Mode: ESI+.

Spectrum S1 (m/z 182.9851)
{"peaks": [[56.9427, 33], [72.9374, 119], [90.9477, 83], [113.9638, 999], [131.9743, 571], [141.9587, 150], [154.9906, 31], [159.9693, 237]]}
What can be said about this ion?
Reads as inorganic or metal-containing ion. Confidence 0.80. It comes off at 306 s.

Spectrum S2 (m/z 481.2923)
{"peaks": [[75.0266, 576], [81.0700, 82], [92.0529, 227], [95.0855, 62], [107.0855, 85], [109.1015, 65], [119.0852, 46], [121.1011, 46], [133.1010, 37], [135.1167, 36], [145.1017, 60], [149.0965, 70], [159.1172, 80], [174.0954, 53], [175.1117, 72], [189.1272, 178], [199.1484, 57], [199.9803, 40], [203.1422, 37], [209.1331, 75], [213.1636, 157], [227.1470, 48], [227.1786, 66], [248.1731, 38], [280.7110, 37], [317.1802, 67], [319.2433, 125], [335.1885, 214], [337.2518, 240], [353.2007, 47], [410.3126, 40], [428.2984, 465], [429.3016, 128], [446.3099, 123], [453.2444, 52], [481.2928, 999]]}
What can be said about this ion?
Tentative composition C28H42NaO5+. This ion alone may not settle the call. It comes off at 306 s.

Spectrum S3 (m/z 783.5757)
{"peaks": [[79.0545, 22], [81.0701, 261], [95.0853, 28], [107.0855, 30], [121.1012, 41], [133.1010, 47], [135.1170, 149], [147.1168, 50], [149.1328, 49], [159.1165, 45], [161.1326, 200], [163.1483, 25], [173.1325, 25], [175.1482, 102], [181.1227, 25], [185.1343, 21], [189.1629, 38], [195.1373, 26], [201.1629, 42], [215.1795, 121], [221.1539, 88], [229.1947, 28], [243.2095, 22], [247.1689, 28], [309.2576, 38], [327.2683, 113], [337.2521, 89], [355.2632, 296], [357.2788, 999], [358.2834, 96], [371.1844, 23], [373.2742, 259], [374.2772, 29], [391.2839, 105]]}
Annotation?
Tentative composition C48H79O8+. Confidence 0.58. It comes off at 313 s.
Fragment ions: m/z 391.2839 C24H39O4+ | m/z 373.2742 C24H37O3+ | m/z 357.2788 C24H37O2+ | m/z 355.2632 C24H35O2+ | m/z 337.2521 C24H33O+ | m/z 327.2683 C23H35O+ | m/z 221.1539 C14H21O2+ | m/z 215.1795 C16H23+ | m/z 201.1629 C15H21+ | m/z 175.1482 C13H19+ | m/z 161.1326 C12H17+ | m/z 159.1165 C12H15+ | m/z 149.1328 C11H17+ | m/z 147.1168 C11H15+ | m/z 135.1170 C10H15+ | m/z 133.1010 C10H13+ | m/z 121.1012 C9H13+ | m/z 81.0701 C6H9+
Possible structures for C48H78O8 [M+H]+ (probability): CC(CCC(=O)O)C1CCC2C3C(O)CC4CC(OC(=O)CCC(C)C5CCC6C7C(O)CC8CC(O)CCC8(C)C7CC(O)C56C)CCC4(C)C3CCC12C 8% | CC(CCC(=O)OC1CCC2(C)C(C1)CC(O)C1C2CC(O)C2(C)C(C(C)CCC(=O)O)CCC12)C1CCC2C3CCC4CC(O)CCC4(C)C3CC(O)C12C 3% | something else 89%

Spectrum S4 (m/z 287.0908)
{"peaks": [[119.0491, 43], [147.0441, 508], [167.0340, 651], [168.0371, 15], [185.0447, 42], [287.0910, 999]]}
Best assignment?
Likely Sakuranetin, COc1cc(O)c2c(c1)OC(c1ccc(O)cc1)CC2=O (C16H14O5, [M+H]+). Likely class: Flavonoids. Confidence 0.74. It comes off at 299 s.
Fragment ions: m/z 287.0910 C16H15O5+ (precursor) | m/z 185.0447 C8H9O5+ (loss of C8H6) | m/z 167.0340 C8H7O4+ (loss of C8H8O) | m/z 147.0441 C9H7O2+ (loss of C7H8O3) | m/z 119.0491 C8H7O+ (loss of C8H8O4)
Possible structures for C16H14O5 [M+H]+ (probability): Sakuranetin, COc1cc(O)c2c(c1)OC(c1ccc(O)cc1)CC2=O 74% | something else 26%

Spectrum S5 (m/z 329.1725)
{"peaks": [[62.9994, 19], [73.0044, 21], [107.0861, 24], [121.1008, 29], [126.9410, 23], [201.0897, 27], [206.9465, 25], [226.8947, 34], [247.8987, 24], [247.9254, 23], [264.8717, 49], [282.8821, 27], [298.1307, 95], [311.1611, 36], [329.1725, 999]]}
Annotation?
Tentative composition C18H26NaO4+. This scan alone may not settle the call. It comes off at 305 s.

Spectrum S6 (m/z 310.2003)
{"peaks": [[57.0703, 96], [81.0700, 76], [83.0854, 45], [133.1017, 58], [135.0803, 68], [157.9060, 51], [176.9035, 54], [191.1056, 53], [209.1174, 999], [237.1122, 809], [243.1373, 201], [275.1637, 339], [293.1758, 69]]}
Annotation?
Tentative composition C17H28NO4+. Confidence 0.61. It comes off at 306 s.
Fragment ions: m/z 293.1758 C17H25O4+ (loss of NH3) | m/z 275.1637 C17H23O3+ (loss of H2O + NH3) | m/z 243.1373 C16H19O2+ (loss of CH9NO2) | m/z 237.1122 C13H17O4+ (loss of C4H11N) | m/z 209.1174 C12H17O3+ (loss of C5H11NO) | m/z 135.0803 C9H11O+ (loss of C8H17NO3) | m/z 133.1017 C10H13+ (loss of C7H15NO4) | m/z 83.0854 C6H11+ | m/z 81.0700 C6H9+ | m/z 57.0703 C4H9+

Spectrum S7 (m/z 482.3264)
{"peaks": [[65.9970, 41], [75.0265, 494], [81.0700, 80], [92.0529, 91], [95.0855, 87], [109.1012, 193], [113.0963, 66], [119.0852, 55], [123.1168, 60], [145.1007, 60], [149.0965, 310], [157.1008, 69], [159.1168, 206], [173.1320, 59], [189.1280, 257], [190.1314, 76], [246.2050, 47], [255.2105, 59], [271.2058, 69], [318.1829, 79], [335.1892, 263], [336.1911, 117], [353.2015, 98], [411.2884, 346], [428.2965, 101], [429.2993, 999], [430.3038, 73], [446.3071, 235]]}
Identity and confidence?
Tentative composition C30H44NO4+. This ion alone may not settle the call. Confidence 0.73. It comes off at 304 s.
Fragment ions: m/z 446.3071 C30H40NO2+ (loss of 2 H2O) | m/z 429.2993 C27H41O4+ (loss of C3H3N) | m/z 428.2965 C30H38NO+ (loss of 3 H2O) | m/z 411.2884 C27H39O3+ (loss of C3H5NO) | m/z 335.1892 C22H25NO2+• | m/z 271.2058 C19H27O+ | m/z 255.2105 C19H27+ | m/z 189.1280 C13H17O+ | m/z 173.1320 C13H17+ | m/z 159.1168 C12H15+ | m/z 157.1008 C12H13+ | m/z 149.0965 C10H13O+ | m/z 145.1007 C11H13+ | m/z 123.1168 C9H15+ | m/z 119.0852 C9H11+ | m/z 113.0963 C7H13O+ | m/z 109.1012 C8H13+ | m/z 95.0855 C7H11+ | m/z 81.0700 C6H9+ | m/z 65.9970 C3NO+

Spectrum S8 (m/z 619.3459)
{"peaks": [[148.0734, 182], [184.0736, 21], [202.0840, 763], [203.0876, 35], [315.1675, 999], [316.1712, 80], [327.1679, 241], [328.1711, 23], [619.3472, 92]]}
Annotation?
Likely Stercobilinogen, CCC1C(=O)NC(Cc2[nH]c(Cc3[nH]c(CC4NC(=O)C(C)C4CC)c(C)c3CCC(=O)O)c(CCC(=O)O)c2C)C1C (C33H48N4O6, [M+Na]+). Confidence 0.77. It comes off at 308 s.
Fragment ions: m/z 619.3472 C33H48N4NaO6+ (precursor) | m/z 202.0840 C10H13NNaO2+ | m/z 148.0734 C7H11NNaO+
Possible structures for C33H48N4O6 [M+Na]+ (probability): Stercobilinogen, CCC1C(=O)NC(Cc2[nH]c(Cc3[nH]c(CC4NC(=O)C(C)C4CC)c(C)c3CCC(=O)O)c(CCC(=O)O)c2C)C1C 77% | something else 23%

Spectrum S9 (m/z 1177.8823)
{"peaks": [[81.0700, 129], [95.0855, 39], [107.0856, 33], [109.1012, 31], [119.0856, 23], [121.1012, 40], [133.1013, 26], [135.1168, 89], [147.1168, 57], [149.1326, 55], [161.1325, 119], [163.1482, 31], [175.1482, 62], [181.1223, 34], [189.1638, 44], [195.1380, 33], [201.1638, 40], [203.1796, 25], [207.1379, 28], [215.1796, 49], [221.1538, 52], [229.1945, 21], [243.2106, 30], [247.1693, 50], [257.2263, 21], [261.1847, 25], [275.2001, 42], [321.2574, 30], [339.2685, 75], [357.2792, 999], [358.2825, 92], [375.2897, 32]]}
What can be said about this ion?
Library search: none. Formula: undetermined. Small ions: 161.1325 C12H17+, 149.1326 C11H17+, 147.1168 C11H15+, 135.1168 C10H15+, 81.0700 C6H9+. It comes off at 310 s.

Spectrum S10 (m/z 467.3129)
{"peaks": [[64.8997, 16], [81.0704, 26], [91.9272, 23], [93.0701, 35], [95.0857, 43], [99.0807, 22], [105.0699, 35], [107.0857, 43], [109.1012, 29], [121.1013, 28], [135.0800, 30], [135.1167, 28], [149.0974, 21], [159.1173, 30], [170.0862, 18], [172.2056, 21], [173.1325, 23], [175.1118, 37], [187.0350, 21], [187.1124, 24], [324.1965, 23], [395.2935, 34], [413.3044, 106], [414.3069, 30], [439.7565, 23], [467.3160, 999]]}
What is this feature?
Tentative composition C28H44NaO4+. Confidence 0.63. It comes off at 306 s.
Fragment ions: m/z 467.3160 C28H44NaO4+ (precursor) | m/z 187.1124 C13H15O+ | m/z 175.1118 C12H15O+ | m/z 173.1325 C13H17+ | m/z 159.1173 C12H15+ | m/z 135.1167 C10H15+ | m/z 135.0800 C9H11O+ | m/z 121.1013 C9H13+ | m/z 109.1012 C8H13+ | m/z 107.0857 C8H11+ | m/z 105.0699 C8H9+ | m/z 99.0807 C6H11O+ | m/z 95.0857 C7H11+ | m/z 93.0701 C7H9+ | m/z 81.0704 C6H9+

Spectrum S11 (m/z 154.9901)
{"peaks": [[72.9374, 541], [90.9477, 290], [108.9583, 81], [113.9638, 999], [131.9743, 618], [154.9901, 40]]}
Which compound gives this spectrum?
Reads as inorganic or metal-containing ion. Confidence 0.80. It comes off at 312 s.

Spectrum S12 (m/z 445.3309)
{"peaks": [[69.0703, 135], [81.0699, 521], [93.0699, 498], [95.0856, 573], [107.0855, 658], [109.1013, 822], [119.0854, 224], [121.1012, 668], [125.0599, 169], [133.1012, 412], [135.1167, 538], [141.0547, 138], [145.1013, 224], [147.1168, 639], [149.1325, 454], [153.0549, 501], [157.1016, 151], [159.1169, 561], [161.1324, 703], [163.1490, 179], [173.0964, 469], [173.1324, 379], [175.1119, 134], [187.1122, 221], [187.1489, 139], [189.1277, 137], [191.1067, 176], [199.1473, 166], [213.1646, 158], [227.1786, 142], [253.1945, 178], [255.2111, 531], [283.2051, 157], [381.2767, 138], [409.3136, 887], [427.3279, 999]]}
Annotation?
Ion formula C28H45O4+; adduct and structure open. Confidence 0.99. It comes off at 304 s.
Fragment ions: m/z 283.2051 C20H27O+ (loss of C8H18O3) | m/z 255.2111 C19H27+ (loss of C9H18O4) | m/z 253.1945 C19H25+ (loss of C9H20O4) | m/z 227.1786 C17H23+ | m/z 213.1646 C16H21+ | m/z 199.1473 C15H19+ | m/z 191.1067 C12H15O2+ | m/z 189.1277 C13H17O+ | m/z 187.1489 C14H19+ | m/z 187.1122 C13H15O+ | m/z 175.1119 C12H15O+ | m/z 173.1324 C13H17+ | m/z 173.0964 C12H13O+ | m/z 163.1490 C12H19+ | m/z 161.1324 C12H17+ | m/z 159.1169 C12H15+ | m/z 157.1016 C12H13+ | m/z 153.0549 C8H9O3+ | m/z 149.1325 C11H17+ | m/z 147.1168 C11H15+ | m/z 145.1013 C11H13+ | m/z 141.0547 C7H9O3+ | m/z 135.1167 C10H15+ | m/z 133.1012 C10H13+ | m/z 125.0599 C7H9O2+ | m/z 121.1012 C9H13+ | m/z 119.0854 C9H11+ | m/z 109.1013 C8H13+ | m/z 107.0855 C8H11+ | m/z 95.0856 C7H11+ | m/z 93.0699 C7H9+ | m/z 81.0699 C6H9+ | m/z 69.0703 C5H9+

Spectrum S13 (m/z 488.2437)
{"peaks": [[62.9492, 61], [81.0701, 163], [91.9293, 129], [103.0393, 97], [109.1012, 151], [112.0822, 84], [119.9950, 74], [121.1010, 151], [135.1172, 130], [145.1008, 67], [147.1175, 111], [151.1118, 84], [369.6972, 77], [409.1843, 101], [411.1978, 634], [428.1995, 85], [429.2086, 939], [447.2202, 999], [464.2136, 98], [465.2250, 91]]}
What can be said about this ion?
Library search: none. Formula: undetermined. Small ions: 151.1118 C10H15O+, 147.1175 C11H15+, 145.1008 C11H13+, 135.1172 C10H15+, 121.1010 C9H13+, 109.1012 C8H13+, 103.0393 C4H7O3+, 81.0701 C6H9+. It comes off at 313 s.

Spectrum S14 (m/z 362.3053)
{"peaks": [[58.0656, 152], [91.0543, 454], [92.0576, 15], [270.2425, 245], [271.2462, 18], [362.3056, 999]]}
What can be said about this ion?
Likely C[N+](C)(CCCCCCCCCCCCCC(=O)O)Cc1ccccc1 or a close isomer (C23H40NO2, [M]+). Likely class: Benzene and substituted derivatives. Confidence 0.77. It comes off at 298 s.
Fragment ions: m/z 362.3056 C23H40NO2+ (precursor) | m/z 270.2425 C16H32NO2+ (loss of C7H8) | m/z 91.0543 C7H7+ | m/z 58.0656 C3H8N+
Possible structures for C23H40NO2 [M]+ (probability): C[N+](C)(CCCCCCCCCCCCCC(=O)O)Cc1ccccc1 77% | something else 23%

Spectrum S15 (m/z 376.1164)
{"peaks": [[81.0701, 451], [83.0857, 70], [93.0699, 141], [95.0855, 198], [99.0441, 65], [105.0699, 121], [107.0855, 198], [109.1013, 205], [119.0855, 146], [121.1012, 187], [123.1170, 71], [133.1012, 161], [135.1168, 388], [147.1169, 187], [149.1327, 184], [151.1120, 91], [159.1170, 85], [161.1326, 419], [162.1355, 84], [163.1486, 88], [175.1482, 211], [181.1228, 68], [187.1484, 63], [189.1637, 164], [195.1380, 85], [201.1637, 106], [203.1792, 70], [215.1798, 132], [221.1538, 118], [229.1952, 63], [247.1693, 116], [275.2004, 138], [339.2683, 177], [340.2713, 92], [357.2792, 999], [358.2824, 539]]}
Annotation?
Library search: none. Formula: undetermined. Small ions: 163.1486 C12H19+, 161.1326 C12H17+, 159.1170 C12H15+, 151.1120 C10H15O+, 149.1327 C11H17+, 147.1169 C11H15+, 135.1168 C10H15+, 133.1012 C10H13+, 123.1170 C9H15+, 121.1012 C9H13+, 119.0855 C9H11+, 109.1013 C8H13+, 107.0855 C8H11+, 105.0699 C8H9+, 99.0441 C5H7O2+, 95.0855 C7H11+, 93.0699 C7H9+, 83.0857 C6H11+, 81.0701 C6H9+. It comes off at 307 s.

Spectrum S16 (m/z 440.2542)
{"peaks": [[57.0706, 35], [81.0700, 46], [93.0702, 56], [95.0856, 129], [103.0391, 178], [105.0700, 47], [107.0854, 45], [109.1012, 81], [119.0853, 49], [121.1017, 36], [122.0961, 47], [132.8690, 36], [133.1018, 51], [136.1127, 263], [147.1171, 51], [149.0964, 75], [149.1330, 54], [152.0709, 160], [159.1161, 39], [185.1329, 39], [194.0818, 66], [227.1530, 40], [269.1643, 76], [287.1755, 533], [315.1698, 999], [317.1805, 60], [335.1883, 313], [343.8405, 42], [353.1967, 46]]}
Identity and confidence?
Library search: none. Candidate ion formulas, none certain: C25H34N3O4+ 0.60. Top candidate: [M+H]+ of C25H33N3O4. Under C25H34N3O4+: fragments: 315.1698 C18H23N2O3+, 287.1755 C17H23N2O2+, 269.1643 C17H21N2O+, 194.0818 C10H12NO3+, 152.0709 C8H10NO2+, 149.1330 C11H17+, 149.0964 C10H13O+, 147.1171 C11H15+, 136.1127 C9H14N+, 133.1018 C10H13+, 122.0961 C8H12N+, 119.0853 C9H11+, 109.1012 C8H13+, 107.0854 C8H11+, 105.0700 C8H9+, 103.0391 C4H7O3+, 95.0856 C7H11+, 93.0702 C7H9+, 81.0700 C6H9+. It comes off at 303 s.

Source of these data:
Sample origin: Rattus norvegicus
Acquired on: maXis
Method: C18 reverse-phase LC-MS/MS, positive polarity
Material: feces
Title: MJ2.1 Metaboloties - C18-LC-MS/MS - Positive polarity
